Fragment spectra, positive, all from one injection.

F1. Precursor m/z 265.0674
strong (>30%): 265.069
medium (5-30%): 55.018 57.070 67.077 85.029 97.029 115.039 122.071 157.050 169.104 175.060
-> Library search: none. Formula: undetermined. Low-mass fragments fit 115.039 C5H7O3+, 97.029 C5H5O2+, 85.029 C4H5O2+, 57.070 C4H9+, 55.018 C3H3O+. Eluted at 0.6 min.

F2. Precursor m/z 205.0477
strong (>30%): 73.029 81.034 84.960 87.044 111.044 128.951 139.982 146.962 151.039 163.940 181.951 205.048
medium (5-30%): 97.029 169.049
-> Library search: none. Formula: undetermined. Low-mass fragments fit 97.029 C5H5O2+, 87.044 C4H7O2+, 73.029 C3H5O2+. Eluted at 0.6 min.

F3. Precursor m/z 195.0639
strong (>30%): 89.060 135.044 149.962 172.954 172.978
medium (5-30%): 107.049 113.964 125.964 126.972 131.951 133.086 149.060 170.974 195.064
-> Ion C10H11O4+, likely [M+H]+ of C10H10O4; structure open. Eluted at 0.6 min.

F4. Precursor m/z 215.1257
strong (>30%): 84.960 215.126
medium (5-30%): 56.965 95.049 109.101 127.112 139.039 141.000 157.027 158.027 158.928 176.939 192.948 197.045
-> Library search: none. Formula: undetermined. Eluted at 0.7 min.

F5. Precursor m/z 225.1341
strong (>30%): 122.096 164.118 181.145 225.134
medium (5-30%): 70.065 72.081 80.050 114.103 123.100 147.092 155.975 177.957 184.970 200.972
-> Ion C10H17N4O2+, likely [M+H]+ of C10H16N4O2; structure open. (p = 0.71). Eluted at 0.7 min.
Assigned peaks: 70.065 C4H8N+; 72.081 C4H10N+; 80.050 C5H6N+; 114.103 C5H12N3+; 122.096 C8H12N+; 147.092 C9H11N2+ (loss of CH6N2O2); 164.118 C9H14N3+ (loss of CH3NO2); 181.145 C9H17N4+ (loss of CO2); 225.134 precursor

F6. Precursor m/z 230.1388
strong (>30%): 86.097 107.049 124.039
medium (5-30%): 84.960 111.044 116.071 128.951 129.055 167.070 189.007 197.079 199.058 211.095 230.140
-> Best ion formula, uncertain: C11H20NO4+. Likely class: Carboxylic acids and derivatives. (p = 0.80). Eluted at 0.7 min.
Assigned peaks: 86.097 C5H12N+; 107.049 C7H7O+; 111.044 C6H7O2+; 116.071 C5H10NO2+; 124.039 C6H6NO2+; 129.055 C6H9O3+; 167.070 C9H11O3+ (loss of C2H9NO); 230.140 precursor

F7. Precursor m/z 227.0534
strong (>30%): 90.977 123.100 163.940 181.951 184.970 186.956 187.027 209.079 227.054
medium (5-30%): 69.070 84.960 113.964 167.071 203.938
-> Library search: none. Formula: undetermined. Low-mass fragments fit 69.070 C5H9+. Eluted at 0.7 min.

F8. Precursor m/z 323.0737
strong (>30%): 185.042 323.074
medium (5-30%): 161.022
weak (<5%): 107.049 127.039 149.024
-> Ion C13H16NaO8+, likely [M+Na]+ of C13H16O8; structure open. (p = 0.77). Eluted at 0.7 min.
Candidates for C13H16O8 [M+Na]+, with the chance of each: 1-(4-Hydroxybenzoyl)glucose, O=C(OC1OC(CO)C(O)C(O)C1O)c1ccc(O)cc1, p=7%; O=C(O)c1cccc(OC2OC(CO)C(O)C(O)C2O)c1, p=5%; Benzoic acid + 1O, O-Hex, O=C(O)c1ccccc1OC1OC(CO)C(O)C(O)C1O, p=4%; other, p=84%
Assigned peaks: 107.049 C7H7O+; 127.039 C6H7O3+; 149.024 C8H5O3+; 161.022 C7H6NaO3+; 185.042 C6H10NaO5+; 323.074 precursor

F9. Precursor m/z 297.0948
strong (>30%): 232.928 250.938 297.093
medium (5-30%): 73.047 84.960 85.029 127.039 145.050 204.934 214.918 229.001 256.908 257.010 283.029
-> Likely inorganic or metal-containing ion. (p = 0.80). Eluted at 0.7 min.

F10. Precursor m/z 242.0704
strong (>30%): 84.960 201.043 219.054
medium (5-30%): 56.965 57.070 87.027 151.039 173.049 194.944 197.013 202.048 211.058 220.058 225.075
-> Probably not a sample metabolite as such: calcium adduct ion, CaC9H16NO4+. (p = 0.66). Eluted at 0.7 min.

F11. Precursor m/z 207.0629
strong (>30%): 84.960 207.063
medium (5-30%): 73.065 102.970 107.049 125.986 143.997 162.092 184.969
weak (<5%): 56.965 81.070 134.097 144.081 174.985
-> Best ion formula, uncertain: C9H12NaO4+. This spectrum alone may not be enough to confirm it. Much of the strong signal is not assigned to this ion. Eluted at 0.8 min.

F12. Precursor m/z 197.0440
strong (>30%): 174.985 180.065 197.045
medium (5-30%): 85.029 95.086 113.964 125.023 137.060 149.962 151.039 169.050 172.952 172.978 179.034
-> Best ion formula, uncertain: C9H9O5+. This spectrum alone may not be enough to confirm it. Much of the strong signal is not assigned to this ion. Eluted at 0.8 min.

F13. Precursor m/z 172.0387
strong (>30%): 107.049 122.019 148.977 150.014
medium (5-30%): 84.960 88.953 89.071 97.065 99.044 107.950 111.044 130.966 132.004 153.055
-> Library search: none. Formula: undetermined. Eluted at 0.9 min.

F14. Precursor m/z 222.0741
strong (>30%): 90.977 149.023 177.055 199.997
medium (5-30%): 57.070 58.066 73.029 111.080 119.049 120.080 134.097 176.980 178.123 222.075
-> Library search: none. Formula: undetermined. Low-mass fragments fit 120.080 C8H10N+, 73.029 C3H5O2+, 58.066 C3H8N+, 57.070 C4H9+. Often a marker: 120.080 (phenylalanine immonium); isomers are possible. Eluted at 0.9 min.

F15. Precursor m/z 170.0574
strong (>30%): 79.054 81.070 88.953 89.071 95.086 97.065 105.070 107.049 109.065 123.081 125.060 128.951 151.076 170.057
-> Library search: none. Formula: undetermined. Low-mass fragments fit 109.065 C7H9O+, 105.070 C8H9+, 79.054 C6H7+. Eluted at 0.9 min.

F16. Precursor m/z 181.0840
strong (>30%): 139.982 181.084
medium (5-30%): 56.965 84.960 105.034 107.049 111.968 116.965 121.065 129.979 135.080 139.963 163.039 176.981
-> Best ion formula, uncertain: C8H14NaO3+. This spectrum alone may not be enough to confirm it. Eluted at 1.0 min.

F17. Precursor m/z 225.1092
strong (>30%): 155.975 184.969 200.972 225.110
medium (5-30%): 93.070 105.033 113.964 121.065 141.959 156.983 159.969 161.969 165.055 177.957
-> Best ion formula, uncertain: C10H18NaO4+. This spectrum alone may not be enough to confirm it. Eluted at 1.1 min.

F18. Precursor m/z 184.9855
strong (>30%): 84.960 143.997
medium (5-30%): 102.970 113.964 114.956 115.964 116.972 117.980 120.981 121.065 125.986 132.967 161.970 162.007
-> Likely inorganic or metal-containing ion. (p = 0.80). Eluted at 1.2 min.

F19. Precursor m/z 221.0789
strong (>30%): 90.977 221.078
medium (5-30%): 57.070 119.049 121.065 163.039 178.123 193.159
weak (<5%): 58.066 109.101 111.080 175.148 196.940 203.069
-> Best ion formula, uncertain: C10H14NaO4+. This spectrum alone may not be enough to confirm it. Much of the strong signal is not assigned to this ion. Eluted at 1.2 min.

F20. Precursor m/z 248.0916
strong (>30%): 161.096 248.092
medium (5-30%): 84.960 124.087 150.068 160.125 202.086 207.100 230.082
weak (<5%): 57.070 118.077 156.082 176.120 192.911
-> Best ion formula, uncertain: C13H14NO4+. (p = 0.59). Eluted at 1.3 min.
Assigned peaks: 57.070 C4H9+; 150.068 C9H10O2+•; 161.096 C11H13O+ (loss of C2HNO3); 202.086 C12H12NO2+ (loss of CH2O2); 230.082 C13H12NO3+ (loss of H2O); 248.092 precursor

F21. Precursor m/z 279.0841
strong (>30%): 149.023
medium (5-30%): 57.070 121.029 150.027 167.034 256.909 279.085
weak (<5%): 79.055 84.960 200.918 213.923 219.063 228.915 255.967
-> Best ion formula, uncertain: C12H16NaO6+. Another ion of the same compound would help confirm this. (p = 0.65). Eluted at 1.3 min.
Assigned peaks: 57.070 C4H9+; 121.029 C7H5O2+; 149.023 C8H5O3+; 167.034 C8H7O4+; 279.085 precursor

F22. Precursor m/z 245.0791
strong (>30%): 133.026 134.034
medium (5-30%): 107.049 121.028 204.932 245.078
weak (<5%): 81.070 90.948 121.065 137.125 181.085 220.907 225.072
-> Best ion formula, uncertain: C12H14NaO4+. (p = 0.60). Eluted at 1.3 min.
Assigned peaks: 107.049 C7H7O+; 121.028 C7H5O2+; 133.026 C6H6NaO2+; 181.085 C10H13O3+ (loss of C2HNaO); 245.078 precursor

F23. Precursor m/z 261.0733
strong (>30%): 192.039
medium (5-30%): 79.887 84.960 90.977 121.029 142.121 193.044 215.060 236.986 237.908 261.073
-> Ion C12H14NaO5+, likely [M+Na]+ of C12H14O5; structure open. (p = 0.73). Eluted at 1.4 min.
Candidates for C12H14O5 [M+Na]+, with the chance of each: (4-hydroxy-3,5-dimethoxyphenyl) 2-methylprop-2-enoate, C=C(C)C(=O)Oc1cc(OC)c(O)c(OC)c1, p=7%; (4-hydroxy-2,6-dimethoxyphenyl) 2-methylprop-2-enoate, C=C(C)C(=O)Oc1c(OC)cc(O)cc1OC, p=5%; other, p=88%
Assigned peaks: 121.029 C7H5O2+; 192.039 C8H9NaO4+•; 261.073 precursor

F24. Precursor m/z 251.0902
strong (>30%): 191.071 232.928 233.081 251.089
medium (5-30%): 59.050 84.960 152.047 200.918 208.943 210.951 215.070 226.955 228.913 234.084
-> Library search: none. Formula: undetermined. Neutral losses: H2O to 233.081, 2 H2O to 215.070. Low-mass fragments fit 59.050 C3H7O+. Eluted at 1.4 min.

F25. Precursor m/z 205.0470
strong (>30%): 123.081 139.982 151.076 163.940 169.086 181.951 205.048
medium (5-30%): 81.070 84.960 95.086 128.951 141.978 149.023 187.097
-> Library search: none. Formula: undetermined. Low-mass fragments fit 81.070 C6H9+. Eluted at 1.4 min.

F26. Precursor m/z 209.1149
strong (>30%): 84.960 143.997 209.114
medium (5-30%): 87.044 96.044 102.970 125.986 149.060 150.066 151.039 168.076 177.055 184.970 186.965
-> Best ion formula, uncertain: C10H18NaO3+. This spectrum alone may not be enough to confirm it. Much of the strong signal is not assigned to this ion. Eluted at 1.5 min.

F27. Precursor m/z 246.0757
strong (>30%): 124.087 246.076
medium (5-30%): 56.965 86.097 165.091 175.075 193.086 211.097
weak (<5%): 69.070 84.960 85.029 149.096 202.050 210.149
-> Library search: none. Formula: undetermined. Low-mass fragments fit 86.097 C5H12N+, 85.029 C4H5O2+, 69.070 C5H9+. Often a marker: 86.097 (leucine or isoleucine immonium); isomers are possible. Eluted at 1.5 min.

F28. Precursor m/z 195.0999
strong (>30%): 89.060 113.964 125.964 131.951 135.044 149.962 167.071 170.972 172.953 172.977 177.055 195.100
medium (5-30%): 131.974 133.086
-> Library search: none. Formula: undetermined. Low-mass fragments fit 89.060 C4H9O2+. Often a marker: 89.060 (polyethylene glycol unit); isomers are possible. Eluted at 1.5 min.

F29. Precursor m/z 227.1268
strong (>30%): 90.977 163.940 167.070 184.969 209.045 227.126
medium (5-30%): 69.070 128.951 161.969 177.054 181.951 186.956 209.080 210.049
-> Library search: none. Formula: undetermined. Low-mass fragments fit 69.070 C5H9+. Eluted at 1.5 min.

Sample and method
Acquired on: Q Exactive
Sample metadata: run type: medium control; material: bedding
Study: ONR RatStudy
Repository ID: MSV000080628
